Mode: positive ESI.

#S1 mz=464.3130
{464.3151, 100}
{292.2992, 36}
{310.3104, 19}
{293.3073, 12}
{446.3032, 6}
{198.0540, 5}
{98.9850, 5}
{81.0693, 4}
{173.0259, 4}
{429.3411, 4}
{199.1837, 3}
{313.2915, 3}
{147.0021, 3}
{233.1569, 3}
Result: Probably LPE O-18:2, C23H46NO6P, as [M+H]+. Observed at 463 s.

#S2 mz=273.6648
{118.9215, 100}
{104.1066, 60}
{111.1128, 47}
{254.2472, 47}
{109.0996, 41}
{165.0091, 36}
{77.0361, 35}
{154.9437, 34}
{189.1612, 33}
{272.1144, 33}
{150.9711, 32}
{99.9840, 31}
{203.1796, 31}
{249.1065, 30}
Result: Reads as inorganic or metal-containing ion. A better scan would help confirm this. Observed at 467 s.

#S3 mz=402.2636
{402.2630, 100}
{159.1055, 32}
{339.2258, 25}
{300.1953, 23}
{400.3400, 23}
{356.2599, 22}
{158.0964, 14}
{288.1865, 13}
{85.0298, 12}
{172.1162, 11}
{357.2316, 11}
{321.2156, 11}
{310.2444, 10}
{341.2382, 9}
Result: Main product ions: 300.1953 C19H26NO2+, 158.0964 C11H12N+. Ion formula probably C24H36NO4+. Observed at 468 s.

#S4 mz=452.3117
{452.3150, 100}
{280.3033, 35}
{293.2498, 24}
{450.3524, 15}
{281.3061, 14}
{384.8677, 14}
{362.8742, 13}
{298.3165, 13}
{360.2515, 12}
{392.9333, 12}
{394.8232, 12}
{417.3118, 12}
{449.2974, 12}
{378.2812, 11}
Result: Ion formula probably C22H47NO6P+. A better scan would help confirm this. Observed at 468 s.

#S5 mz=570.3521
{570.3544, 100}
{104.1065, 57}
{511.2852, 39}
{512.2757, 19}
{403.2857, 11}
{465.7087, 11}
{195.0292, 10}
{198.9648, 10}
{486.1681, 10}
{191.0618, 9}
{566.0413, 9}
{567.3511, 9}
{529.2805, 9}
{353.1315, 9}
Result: The ion is C28H54NNaO7P+. A better scan would help confirm this. Observed at 470 s.

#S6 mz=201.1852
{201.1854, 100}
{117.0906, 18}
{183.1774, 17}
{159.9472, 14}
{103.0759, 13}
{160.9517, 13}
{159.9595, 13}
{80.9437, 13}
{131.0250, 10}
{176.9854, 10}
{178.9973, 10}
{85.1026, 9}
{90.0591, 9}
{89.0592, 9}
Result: C12H25O2+; most likely C12H24O2 as [M+H]+. No structure assigned. Observed at 471 s.

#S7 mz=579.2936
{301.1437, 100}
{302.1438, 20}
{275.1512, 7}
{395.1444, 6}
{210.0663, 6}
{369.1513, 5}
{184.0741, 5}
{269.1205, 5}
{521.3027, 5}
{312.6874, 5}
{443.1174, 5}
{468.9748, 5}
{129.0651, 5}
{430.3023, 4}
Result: Ion formula probably C32H44NaO8+. Observed at 473 s.

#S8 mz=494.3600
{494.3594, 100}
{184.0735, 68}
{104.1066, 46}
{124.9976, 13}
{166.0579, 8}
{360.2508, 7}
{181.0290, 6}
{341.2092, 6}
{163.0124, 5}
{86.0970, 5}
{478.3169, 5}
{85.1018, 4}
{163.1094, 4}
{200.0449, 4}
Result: Peaks explained: 184.0735 C5H15NO4P+, 104.1066 C5H14NO+. Probably LPC O-17:1, C25H52NO6P, as [M+H]+. Observed at 474 s.

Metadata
Organism: Homo sapiens
MS platform: maXis 4G
Preparation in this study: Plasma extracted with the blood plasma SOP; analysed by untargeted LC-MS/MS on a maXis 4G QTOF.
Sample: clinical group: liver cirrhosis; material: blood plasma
Title: Nobel twin study blood plasma
MassIVE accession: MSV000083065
